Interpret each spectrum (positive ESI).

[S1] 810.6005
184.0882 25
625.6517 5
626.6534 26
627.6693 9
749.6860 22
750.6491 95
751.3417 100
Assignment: Ion formula C46H85NO8P+; adduct and structure open. This scan alone may not settle the call. Much of the strong signal is not assigned to this ion. Eluted at 1248 s.

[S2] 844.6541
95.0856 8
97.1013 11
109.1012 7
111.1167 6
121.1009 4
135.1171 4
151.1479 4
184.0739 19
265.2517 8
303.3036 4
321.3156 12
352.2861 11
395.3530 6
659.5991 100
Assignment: Fragments with one fitting formula: 111.1167 C8H15+, 109.1012 C8H13+, 97.1013 C7H13+, 95.0856 C7H11+. No formula scored well. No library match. Eluted at 1254 s.

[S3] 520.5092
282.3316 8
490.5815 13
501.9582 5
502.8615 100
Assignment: Tentative composition C34H66NO2+. Much of the strong signal is not assigned to this ion. Eluted at 1255 s.

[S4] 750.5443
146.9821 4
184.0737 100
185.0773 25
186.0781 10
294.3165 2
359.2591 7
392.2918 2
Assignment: Tentative composition C43H77NO7P+. Likely class: Glycerophospholipids. Estimated probability 0.82. Eluted at 1257 s.
Fragment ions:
- 184.0737 C5H15NO4P+
- 359.2591 C23H35O3+

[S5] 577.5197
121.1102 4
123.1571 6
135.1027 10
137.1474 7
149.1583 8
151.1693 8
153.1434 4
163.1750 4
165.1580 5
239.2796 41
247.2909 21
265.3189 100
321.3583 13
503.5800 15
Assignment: Tentative composition C37H69O4+. This scan alone may not settle the call. Much of the strong signal is not assigned to this ion. Eluted at 1259 s.

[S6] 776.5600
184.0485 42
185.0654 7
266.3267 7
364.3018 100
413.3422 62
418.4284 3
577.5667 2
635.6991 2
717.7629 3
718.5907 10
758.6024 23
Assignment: Tentative composition C45H79NO7P+. Eluted at 1259 s.

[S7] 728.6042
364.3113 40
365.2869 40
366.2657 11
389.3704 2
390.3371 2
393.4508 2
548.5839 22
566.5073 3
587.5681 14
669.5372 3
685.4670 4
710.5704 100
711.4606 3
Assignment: Ion formula C42H82NO8+; adduct and structure open. This scan alone may not settle the call. Eluted at 1272 s.

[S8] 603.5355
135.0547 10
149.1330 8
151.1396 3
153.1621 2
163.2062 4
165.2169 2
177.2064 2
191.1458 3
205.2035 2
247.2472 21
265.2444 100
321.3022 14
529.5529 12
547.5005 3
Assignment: Tentative composition C39H71O4+. This scan alone may not settle the call. Much of the strong signal is not assigned to this ion. Eluted at 1275 s.

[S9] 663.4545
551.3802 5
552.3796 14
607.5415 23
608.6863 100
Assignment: Ion formula C42H64O4P+; adduct and structure open. This scan alone may not settle the call. Much of the strong signal is not assigned to this ion. Eluted at 1277 s.

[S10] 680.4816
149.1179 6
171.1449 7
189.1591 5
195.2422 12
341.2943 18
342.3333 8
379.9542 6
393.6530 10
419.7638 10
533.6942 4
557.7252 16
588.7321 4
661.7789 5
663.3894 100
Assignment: Ion formula C42H67NO4P+; adduct and structure open. Another ion of the same compound would help confirm this. Much of the strong signal is not assigned to this ion. Eluted at 1280 s.

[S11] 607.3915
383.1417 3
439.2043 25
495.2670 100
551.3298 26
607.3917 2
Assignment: Likely formula C38H55O4P ([M+H]+, ion C38H56O4P+). Estimated probability 0.88. Eluted at 1282 s.
Structure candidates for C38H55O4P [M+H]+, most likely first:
- CC(C)(C)c1ccc(OP(=O)(Oc2ccc(C(C)(C)C)cc2C(C)(C)C)Oc2ccc(C(C)(C)C)cc2C(C)(C)C)cc1 (in silico) (0.16)
- (2-tert-butylphenyl) bis(2,4-ditert-butylphenyl) phosphate, CC(C)(C)c1ccc(OP(=O)(Oc2ccccc2C(C)(C)C)Oc2ccc(C(C)(C)C)cc2C(C)(C)C)c(C(C)(C)C)c1 (0.04)
- other (0.80)
Fragment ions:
- 439.2043 C26H32O4P+
- 495.2670 C30H40O4P+
- 551.3298 C34H48O4P+ (C4H8 lost)
- 607.3917 C38H56O4P+ (precursor)

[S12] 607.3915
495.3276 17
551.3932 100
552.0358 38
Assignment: Tentative composition C38H56O4P+. This scan alone may not settle the call. Much of the strong signal is not assigned to this ion. Eluted at 1282 s.

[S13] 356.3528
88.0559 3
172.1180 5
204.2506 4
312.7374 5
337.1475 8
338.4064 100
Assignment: Tentative composition C22H46NO2+. Much of the strong signal is not assigned to this ion. Eluted at 1285 s.

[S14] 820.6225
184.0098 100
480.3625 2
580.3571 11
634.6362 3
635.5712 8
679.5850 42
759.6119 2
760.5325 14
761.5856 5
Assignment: Tentative composition C48H87NO7P+. This scan alone may not settle the call. Much of the strong signal is not assigned to this ion. Eluted at 1285 s.

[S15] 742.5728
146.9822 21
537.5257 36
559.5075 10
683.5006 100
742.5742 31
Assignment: Likely formula C40H82NO7P ([M+Na]+, ion C40H82NNaO7P+). Estimated probability 0.95. Eluted at 1295 s.
Fragment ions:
- 146.9822 C2H5NaO4P+
- 537.5257 C35H69O3+
- 559.5075 C35H68NaO3+
- 683.5006 C37H73NaO7P+ (C3H9N lost)
- 742.5742 C40H82NNaO7P+ (precursor)

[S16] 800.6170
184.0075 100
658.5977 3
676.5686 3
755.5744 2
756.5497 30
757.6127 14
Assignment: Tentative composition C45H87NO8P+. Estimated probability 0.67. Eluted at 1297 s.
Fragment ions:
- 757.6127 C44H86O7P+ (HNCO lost)

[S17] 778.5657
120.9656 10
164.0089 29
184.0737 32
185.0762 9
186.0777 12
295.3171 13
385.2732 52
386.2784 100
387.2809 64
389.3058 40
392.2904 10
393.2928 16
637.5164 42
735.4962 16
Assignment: Tentative composition C45H79NO7P+. What was isolated is the M+2 isotope of that ion. Estimated probability 0.62. Eluted at 1298 s.

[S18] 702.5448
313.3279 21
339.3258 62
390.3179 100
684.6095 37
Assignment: Tentative composition C39H77NO7P+. This scan alone may not settle the call. Eluted at 1309 s.

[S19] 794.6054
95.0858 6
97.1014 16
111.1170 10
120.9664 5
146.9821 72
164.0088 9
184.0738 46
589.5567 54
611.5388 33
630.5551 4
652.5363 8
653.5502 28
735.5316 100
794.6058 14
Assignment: A weak lead: PC O-36:2, C44H86NO7P, [M+Na]+. Estimated probability 0.64. Eluted at 1311 s.
Fragment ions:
- 95.0858 C7H11+
- 97.1014 C7H13+
- 111.1170 C8H15+
- 146.9821 C2H5NaO4P+
- 164.0088 C2H8NNaO4P+
- 589.5567 C39H73O3+
- 611.5388 C39H72NaO3+
- 735.5316 C41H77NaO7P+ (C3H9N lost)
- 794.6058 C44H86NNaO7P+ (precursor)

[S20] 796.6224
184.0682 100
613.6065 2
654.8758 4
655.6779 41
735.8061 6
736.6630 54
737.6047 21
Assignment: Tentative composition C46H87NO7P+. This scan alone may not settle the call. Much of the strong signal is not assigned to this ion. Eluted at 1314 s.

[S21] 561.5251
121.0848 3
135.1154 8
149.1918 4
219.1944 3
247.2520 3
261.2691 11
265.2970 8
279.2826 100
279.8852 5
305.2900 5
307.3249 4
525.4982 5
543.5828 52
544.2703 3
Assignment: Tentative composition C37H69O3+. This scan alone may not settle the call. Much of the strong signal is not assigned to this ion. Eluted at 1314 s.

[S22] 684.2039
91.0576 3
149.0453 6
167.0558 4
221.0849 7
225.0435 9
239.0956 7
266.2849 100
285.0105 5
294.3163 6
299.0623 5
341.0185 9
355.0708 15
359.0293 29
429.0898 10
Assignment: Likely siloxane background ion. Estimated probability 0.95. Eluted at 1316 s.

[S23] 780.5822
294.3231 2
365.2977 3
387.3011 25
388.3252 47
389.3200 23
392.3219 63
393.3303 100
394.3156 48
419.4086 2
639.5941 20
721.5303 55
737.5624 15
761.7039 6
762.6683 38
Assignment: Tentative composition C45H81NO7P+. What was isolated is the M+2 isotope of that ion. Eluted at 1326 s.

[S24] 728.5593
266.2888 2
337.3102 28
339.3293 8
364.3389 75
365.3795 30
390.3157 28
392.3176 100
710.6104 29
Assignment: A weak lead: PE 36:1, C41H80NO8P, [M+H-H2O]+. This scan alone may not settle the call. Estimated probability 0.69. Eluted at 1336 s.
Fragment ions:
- 337.3102 C22H41O2+
- 365.3795 C25H49O+
- 390.3157 C28H40N+
- 392.3176 C24H42NO3+

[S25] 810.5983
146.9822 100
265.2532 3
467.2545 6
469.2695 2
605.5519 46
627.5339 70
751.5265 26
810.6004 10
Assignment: Tentative composition C44H86NNaO8P+. This scan alone may not settle the call. Estimated probability 0.87. Eluted at 1338 s.
Fragment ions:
- 146.9822 C2H5NaO4P+
- 467.2545 C23H41NaO6P+
- 605.5519 C39H73O4+
- 627.5339 C39H72NaO4+
- 751.5265 C41H77NaO8P+ (C3H9N lost)
- 810.6004 C44H86NNaO8P+ (precursor)

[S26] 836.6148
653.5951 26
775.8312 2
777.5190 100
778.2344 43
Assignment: Tentative composition C46H88NNaO8P+. This scan alone may not settle the call. Much of the strong signal is not assigned to this ion. Eluted at 1341 s.

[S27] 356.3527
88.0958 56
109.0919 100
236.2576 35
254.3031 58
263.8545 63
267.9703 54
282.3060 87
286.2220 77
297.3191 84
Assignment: Tentative composition C22H46NO2+. Much of the strong signal is not assigned to this ion. Eluted at 1343 s.

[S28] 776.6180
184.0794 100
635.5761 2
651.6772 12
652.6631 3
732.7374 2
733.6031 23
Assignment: Tentative composition C43H87NO8P+. Much of the strong signal is not assigned to this ion. Eluted at 1344 s.

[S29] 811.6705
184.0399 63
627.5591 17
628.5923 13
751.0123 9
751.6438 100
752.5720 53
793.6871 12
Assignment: Tentative composition C47H92N2O6P+. This scan alone may not settle the call. Eluted at 1348 s.

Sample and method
Organism: Homo sapiens
Acquired on: LTQ Orbitrap Velos
Time: 48 h
Strain: HEK293T
Treatment: empty vector control (PLVX)
Material: cells
Data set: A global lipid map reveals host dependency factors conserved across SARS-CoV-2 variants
